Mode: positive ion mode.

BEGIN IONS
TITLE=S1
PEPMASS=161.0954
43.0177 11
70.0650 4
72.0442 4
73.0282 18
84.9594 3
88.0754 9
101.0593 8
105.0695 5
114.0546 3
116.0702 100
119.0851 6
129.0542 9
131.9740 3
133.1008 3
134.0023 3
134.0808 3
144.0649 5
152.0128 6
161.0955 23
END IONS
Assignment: Ion formula C11H13O+; adduct and structure open. This ion alone may not settle the call. Some main peaks are unassigned, so the spectrum may be mixed. RT 1172 s.

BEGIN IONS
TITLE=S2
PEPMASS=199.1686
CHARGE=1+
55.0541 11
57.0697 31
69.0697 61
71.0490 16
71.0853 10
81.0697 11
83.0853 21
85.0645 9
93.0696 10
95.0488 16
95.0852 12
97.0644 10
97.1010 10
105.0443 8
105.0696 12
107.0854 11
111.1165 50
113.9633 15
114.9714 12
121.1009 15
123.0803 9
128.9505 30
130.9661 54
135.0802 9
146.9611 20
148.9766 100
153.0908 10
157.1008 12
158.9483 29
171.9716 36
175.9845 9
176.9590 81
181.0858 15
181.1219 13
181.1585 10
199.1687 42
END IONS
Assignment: Ion C12H23O2+, likely [M+H]+ of C12H22O2; structure open. Some main peaks are unassigned, so the spectrum may be mixed. RT 1175 s.

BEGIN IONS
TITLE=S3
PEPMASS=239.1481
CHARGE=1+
57.0697 8 C4H9+
59.0490 25 C3H7O+
69.0697 6 C5H9+
71.0490 5 C4H7O+
73.0282 44 C3H5O2+
81.0697 5 C6H9+
85.0645 4 C5H9O+
87.0437 15 C4H7O2+
89.0594 100 C4H9O2+
91.0539 4 C7H7+
95.0850 8 C7H11+
99.0438 5 C5H7O2+
107.0700 6 C4H11O3+
107.0852 7 C8H11+
109.1008 10 C8H13+
117.9583 19
121.1008 8 C9H13+
123.0802 6 C8H11O+
123.1165 5 C9H15+
125.0957 5 C8H13O+
133.0855 47 C6H13O3+
135.9689 5
137.0957 5 C9H13O+
147.1166 4
151.0960 5 C6H15O4+ (C4H8O2 lost)
161.1318 5
163.0749 4
177.0909 5
177.1115 7 C8H17O4+ (C2H6O2 lost)
179.1065 8
193.0965 16
193.1215 5
195.1222 52 C8H19O5+ (C2H4O lost)
203.1427 5
221.1167 7
221.1535 10
END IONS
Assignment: [M+H]+ of C10H22O6; a weak lead is pentaethylene glycol, OCCOCCOCCOCCOCCO or something close to it. Class: Organooxygen compounds. RT 1170 s.
Possible structures for C10H22O6 [M+H]+ (probability): pentaethylene glycol, OCCOCCOCCOCCOCCO (0.42); something else (0.58)

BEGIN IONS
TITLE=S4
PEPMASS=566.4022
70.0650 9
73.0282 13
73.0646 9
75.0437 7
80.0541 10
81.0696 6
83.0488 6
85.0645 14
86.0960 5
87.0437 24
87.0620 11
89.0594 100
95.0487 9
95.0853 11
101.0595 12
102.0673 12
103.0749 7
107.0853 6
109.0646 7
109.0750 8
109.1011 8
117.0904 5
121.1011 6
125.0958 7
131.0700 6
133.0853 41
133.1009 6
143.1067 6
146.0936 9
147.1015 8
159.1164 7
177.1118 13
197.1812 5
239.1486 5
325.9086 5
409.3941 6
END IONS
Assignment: Ranked ion formulas (unconfirmed): C32H56NO7+ (score 0.67, explains 87%). Under C32H56NO7+: fragments: 239.1486 C10H23O6+, 159.1164 C12H15+, 147.1015 C7H15O3+, 143.1067 C8H15O2+, 133.1009 C10H13+, 131.0700 C6H11O3+, 125.0958 C8H13O+, 121.1011 C9H13+, 117.0904 C6H13O2+, 109.1011 C8H13+, 109.0646 C7H9O+, 107.0853 C8H11+, 103.0749 C5H11O2+, 101.0595 C5H9O2+, 95.0853 C7H11+, 95.0487 C6H7O+, 87.0437 C4H7O2+, 86.0960 C5H12N+, 85.0645 C5H9O+, 83.0488 C5H7O+, 81.0696 C6H9+, 75.0437 C3H7O2+, 73.0646 C4H9O+, 73.0282 C3H5O2+, 70.0650 C4H8N+. RT 1171 s.

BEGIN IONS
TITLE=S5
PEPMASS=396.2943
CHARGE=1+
57.0698 4
59.0490 16 C3H7O+
70.0649 4
71.0854 4
85.1010 5 C6H13+
87.0438 37 C4H7O2+
89.0594 16 C4H9O2+
101.0594 100 C5H9O2+
102.0627 4
133.0855 8 C6H13O3+
228.2030 3
END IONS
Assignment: Ion C19H42NO7+, likely [M+NH4]+ of C19H38O7; structure open. RT 1174 s.

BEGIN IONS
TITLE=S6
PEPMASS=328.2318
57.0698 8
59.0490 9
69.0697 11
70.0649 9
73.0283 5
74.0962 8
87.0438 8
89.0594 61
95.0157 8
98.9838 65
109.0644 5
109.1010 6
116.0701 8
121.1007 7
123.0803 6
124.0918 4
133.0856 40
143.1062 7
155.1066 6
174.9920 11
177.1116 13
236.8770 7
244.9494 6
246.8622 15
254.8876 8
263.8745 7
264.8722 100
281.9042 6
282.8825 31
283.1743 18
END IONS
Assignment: Best ion formula, uncertain: C14H34NO7+. Some main peaks are unassigned, so the spectrum may be mixed. RT 1172 s.

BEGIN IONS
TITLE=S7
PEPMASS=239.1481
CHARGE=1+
57.0697 9 C4H9+
59.0490 25 C3H7O+
69.0696 6 C5H9+
71.0490 5 C4H7O+
73.0282 45 C3H5O2+
81.0696 7 C6H9+
87.0438 13 C4H7O2+
89.0594 100 C4H9O2+
93.0695 5 C7H9+
95.0852 11 C7H11+
99.0437 5 C5H7O2+
107.0700 6 C4H11O3+
107.0851 7 C8H11+
109.1008 9 C8H13+
117.9583 14
119.0852 6 C9H11+
121.1007 6 C9H13+
123.0800 7 C8H11O+
123.1164 5 C9H15+
125.0958 5 C8H13O+
133.0855 48 C6H13O3+
135.1163 6
135.9688 9
137.0957 5 C9H13O+
147.1166 5
151.0959 6 C6H15O4+ (C4H8O2 lost)
177.0903 5
177.1116 8 C8H17O4+ (C2H6O2 lost)
179.1060 6
193.0966 13
195.1221 58 C8H19O5+ (C2H4O lost)
203.1427 6
203.1791 5
220.1771 5
221.1167 6
221.1530 11
END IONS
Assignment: [M+H]+ of C10H22O6; a weak lead is pentaethylene glycol, OCCOCCOCCOCCOCCO or something close to it. RT 1173 s.
Possible structures for C10H22O6 [M+H]+ (probability): pentaethylene glycol, OCCOCCOCCOCCOCCO (0.42); something else (0.58)

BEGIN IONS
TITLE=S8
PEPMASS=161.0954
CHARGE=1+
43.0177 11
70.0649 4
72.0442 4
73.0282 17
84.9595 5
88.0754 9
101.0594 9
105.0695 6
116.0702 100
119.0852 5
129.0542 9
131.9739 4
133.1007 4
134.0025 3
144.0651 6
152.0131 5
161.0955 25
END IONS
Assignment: Ion formula C11H13O+; adduct and structure open. This ion alone may not settle the call. Some main peaks are unassigned, so the spectrum may be mixed. RT 1171 s.

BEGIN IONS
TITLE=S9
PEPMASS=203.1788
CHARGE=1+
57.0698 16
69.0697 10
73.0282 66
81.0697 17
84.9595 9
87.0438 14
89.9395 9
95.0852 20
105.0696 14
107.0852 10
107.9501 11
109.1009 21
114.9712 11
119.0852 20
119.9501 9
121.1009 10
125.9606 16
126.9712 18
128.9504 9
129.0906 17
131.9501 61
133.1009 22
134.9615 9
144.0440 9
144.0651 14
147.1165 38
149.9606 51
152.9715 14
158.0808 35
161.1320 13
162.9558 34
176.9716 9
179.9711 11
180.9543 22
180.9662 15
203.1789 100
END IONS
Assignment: Ion formula C15H23+; adduct and structure open. Some main peaks are unassigned, so the spectrum may be mixed. RT 1174 s.

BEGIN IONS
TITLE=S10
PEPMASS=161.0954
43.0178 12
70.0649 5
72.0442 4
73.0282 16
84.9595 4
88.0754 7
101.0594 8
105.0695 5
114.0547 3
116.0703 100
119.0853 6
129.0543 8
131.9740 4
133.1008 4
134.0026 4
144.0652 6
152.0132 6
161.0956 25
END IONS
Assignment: Ion formula C11H13O+; adduct and structure open. This ion alone may not settle the call. Some main peaks are unassigned, so the spectrum may be mixed. RT 1174 s.

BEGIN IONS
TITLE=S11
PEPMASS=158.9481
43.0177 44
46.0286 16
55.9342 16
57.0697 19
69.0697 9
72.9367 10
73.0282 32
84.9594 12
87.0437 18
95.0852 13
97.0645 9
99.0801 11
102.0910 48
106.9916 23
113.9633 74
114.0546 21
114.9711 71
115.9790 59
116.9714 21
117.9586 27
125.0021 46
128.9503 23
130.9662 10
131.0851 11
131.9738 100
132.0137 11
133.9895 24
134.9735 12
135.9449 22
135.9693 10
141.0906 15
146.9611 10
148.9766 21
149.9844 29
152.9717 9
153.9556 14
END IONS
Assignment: Reads as iron adduct ion (FeC2H3N2O3+). RT 1172 s.

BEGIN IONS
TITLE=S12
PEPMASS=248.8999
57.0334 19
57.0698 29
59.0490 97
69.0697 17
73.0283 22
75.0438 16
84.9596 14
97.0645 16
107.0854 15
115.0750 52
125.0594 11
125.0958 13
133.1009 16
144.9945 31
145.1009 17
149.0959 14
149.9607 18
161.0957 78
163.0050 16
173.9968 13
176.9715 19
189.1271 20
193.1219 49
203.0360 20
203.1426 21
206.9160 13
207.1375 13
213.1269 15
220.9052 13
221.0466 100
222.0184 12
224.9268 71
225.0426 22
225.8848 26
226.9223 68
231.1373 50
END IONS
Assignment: Losses from the precursor: CO to 220.9052. RT 1173 s.

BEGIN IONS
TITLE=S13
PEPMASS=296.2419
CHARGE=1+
57.0698 56 C4H9+
58.0133 22
59.0490 100 C3H7O+
67.0540 21 C5H7+
69.0697 53 C5H9+
71.0855 27 C5H11+
73.0282 70 C3H5O2+
74.0962 31
81.0697 48 C6H9+
83.0853 22 C6H11+
87.0439 83 C4H7O2+
89.0596 49 C4H9O2+
93.0696 32 C7H9+
95.0854 64 C7H11+
97.1012 24 C7H13+
99.0801 22 C6H11O+
105.0697 22 C8H9+
107.0853 38 C8H11+
109.1010 76 C8H13+
117.0906 23 C6H13O2+
119.0853 22 C9H11+
121.1009 42 C9H13+
133.0861 31 C6H13O3+
149.0957 24 C10H13O+
159.1161 27 C12H15+
161.1316 23 C12H17+
163.1111 22
195.1225 25 C8H19O5+
235.1326 21
235.1693 26
258.0778 51
276.0883 45
281.0504 46
282.0510 83
283.0291 24
283.0471 25
END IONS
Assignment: Ion formula C14H34NO5+; adduct and structure open. A better scan would help confirm this. RT 1173 s.

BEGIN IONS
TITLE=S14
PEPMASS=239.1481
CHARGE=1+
57.0697 11 C4H9+
59.0490 20 C3H7O+
69.0696 7 C5H9+
71.0490 5 C4H7O+
73.0282 46 C3H5O2+
87.0437 15 C4H7O2+
89.0594 100 C4H9O2+
91.0540 5 C7H7+
95.0853 10 C7H11+
99.0438 6 C5H7O2+
105.0695 5 C8H9+
107.0700 6 C4H11O3+
107.0853 7 C8H11+
109.1008 10 C8H13+
117.9583 16
121.1006 5 C9H13+
123.0801 6 C8H11O+
123.1165 6 C9H15+
125.0956 7 C8H13O+
133.0855 50 C6H13O3+
135.0801 5 C9H11O+
135.1165 7
135.9691 7
151.0962 6 C6H15O4+ (C4H8O2 lost)
158.9848 5
161.0956 6
177.1113 8 C8H17O4+ (C2H6O2 lost)
179.1062 7
193.0966 16
195.1221 60 C8H19O5+ (C2H4O lost)
198.0204 5
203.1428 7
203.1791 5
220.1773 5
221.1168 6
221.1530 11
END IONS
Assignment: [M+H]+ of C10H22O6; a weak lead is pentaethylene glycol, OCCOCCOCCOCCOCCO or something close to it. RT 1172 s.
Possible structures for C10H22O6 [M+H]+ (probability): pentaethylene glycol, OCCOCCOCCOCCOCCO (0.42); something else (0.58)

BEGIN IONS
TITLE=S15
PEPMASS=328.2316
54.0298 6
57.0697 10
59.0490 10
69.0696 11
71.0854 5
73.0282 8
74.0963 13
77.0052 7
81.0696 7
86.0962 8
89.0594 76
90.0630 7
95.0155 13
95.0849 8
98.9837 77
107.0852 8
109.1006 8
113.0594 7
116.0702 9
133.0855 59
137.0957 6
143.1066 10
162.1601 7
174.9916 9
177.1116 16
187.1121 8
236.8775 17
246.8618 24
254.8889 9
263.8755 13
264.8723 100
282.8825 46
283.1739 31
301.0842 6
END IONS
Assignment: Best ion formula, uncertain: C14H34NO7+. Some main peaks are unassigned, so the spectrum may be mixed. RT 1172 s.

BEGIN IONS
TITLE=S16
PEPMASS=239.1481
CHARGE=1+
57.0697 8 C4H9+
59.0489 19 C3H7O+
69.0696 6 C5H9+
71.0489 6 C4H7O+
73.0281 48 C3H5O2+
81.0697 6 C6H9+
83.0852 5 C6H11+
87.0437 15 C4H7O2+
89.0594 100 C4H9O2+
93.0695 5 C7H9+
95.0851 8 C7H11+
107.0699 6 C4H11O3+
107.0851 5 C8H11+
109.0644 5 C7H9O+
109.1006 10 C8H13+
117.9583 19
121.1009 6 C9H13+
123.0800 7 C8H11O+
123.1164 7 C9H15+
133.0855 45 C6H13O3+
133.1007 6
135.0801 5 C9H11O+
135.9687 6
151.0960 6 C6H15O4+ (C4H8O2 lost)
161.0957 6
161.1321 5
177.0907 5
177.1117 6 C8H17O4+ (C2H6O2 lost)
179.1058 5
193.0963 14
195.1221 59 C8H19O5+ (C2H4O lost)
198.0208 5
216.0309 5
220.1770 6
221.1166 6
221.1528 13
END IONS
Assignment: [M+H]+ of C10H22O6; a weak lead is pentaethylene glycol, OCCOCCOCCOCCOCCO or something close to it. Class: Organooxygen compounds. RT 1171 s.
Possible structures for C10H22O6 [M+H]+ (probability): pentaethylene glycol, OCCOCCOCCOCCOCCO (0.42); something else (0.58)

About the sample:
Species: Archangium primigenium
Mass spectrometer: Orbitrap Fusion
Method: Orbitrap Fusion
Dataset: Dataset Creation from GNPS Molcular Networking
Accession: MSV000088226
